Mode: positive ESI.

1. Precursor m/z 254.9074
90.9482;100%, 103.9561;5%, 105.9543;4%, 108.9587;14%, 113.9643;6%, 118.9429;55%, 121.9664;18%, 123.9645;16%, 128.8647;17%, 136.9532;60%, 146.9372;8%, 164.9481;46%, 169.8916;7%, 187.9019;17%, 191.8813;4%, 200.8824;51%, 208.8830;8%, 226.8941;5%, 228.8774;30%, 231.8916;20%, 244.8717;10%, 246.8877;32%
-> Likely inorganic or metal-containing ion. Estimated probability 0.65. Retention time: 13.1 min.

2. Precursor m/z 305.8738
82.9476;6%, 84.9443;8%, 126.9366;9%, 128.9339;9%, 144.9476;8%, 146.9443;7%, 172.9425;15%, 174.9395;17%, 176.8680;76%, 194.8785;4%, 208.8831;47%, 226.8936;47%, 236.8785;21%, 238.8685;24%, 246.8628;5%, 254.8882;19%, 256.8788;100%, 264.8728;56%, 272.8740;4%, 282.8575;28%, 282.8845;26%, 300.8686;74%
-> Likely inorganic or metal-containing ion. Estimated probability 0.80. Retention time: 13.1 min.

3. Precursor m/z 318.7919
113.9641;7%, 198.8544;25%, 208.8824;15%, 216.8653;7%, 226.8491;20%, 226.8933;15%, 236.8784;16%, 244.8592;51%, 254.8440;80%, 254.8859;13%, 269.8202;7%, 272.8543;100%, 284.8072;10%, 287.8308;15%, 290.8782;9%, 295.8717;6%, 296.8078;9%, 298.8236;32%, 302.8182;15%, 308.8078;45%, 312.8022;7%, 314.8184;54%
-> Likely inorganic or metal-containing ion. Estimated probability 0.80. Retention time: 13.2 min.

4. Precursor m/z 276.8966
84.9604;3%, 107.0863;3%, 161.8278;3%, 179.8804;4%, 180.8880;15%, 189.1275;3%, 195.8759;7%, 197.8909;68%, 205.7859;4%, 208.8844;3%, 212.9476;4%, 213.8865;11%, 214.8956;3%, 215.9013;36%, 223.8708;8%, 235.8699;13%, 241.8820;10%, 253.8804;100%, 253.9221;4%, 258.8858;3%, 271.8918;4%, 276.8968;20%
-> Likely inorganic or metal-containing ion. Estimated probability 0.80. Retention time: 13.3 min.

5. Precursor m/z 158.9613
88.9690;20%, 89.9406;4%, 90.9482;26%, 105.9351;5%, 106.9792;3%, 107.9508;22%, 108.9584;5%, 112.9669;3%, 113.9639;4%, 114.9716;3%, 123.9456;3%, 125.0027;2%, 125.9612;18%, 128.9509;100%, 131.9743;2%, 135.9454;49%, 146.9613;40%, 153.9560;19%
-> Likely inorganic or metal-containing ion. Estimated probability 0.80. Retention time: 13.9 min.

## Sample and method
Source given for the study: environmental samples
Mass spectrometer: Q Exactive
Preparation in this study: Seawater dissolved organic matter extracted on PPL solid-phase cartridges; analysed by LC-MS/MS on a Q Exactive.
Run details: setting: coastal survey (MBHUI); material: seawater dissolved organic matter (PPL extract); extract: PPL solid phase extraction
Data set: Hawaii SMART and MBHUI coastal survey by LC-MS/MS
Tags: DOM, Hawaii, Non-targeted LC-MS/MS
Accession: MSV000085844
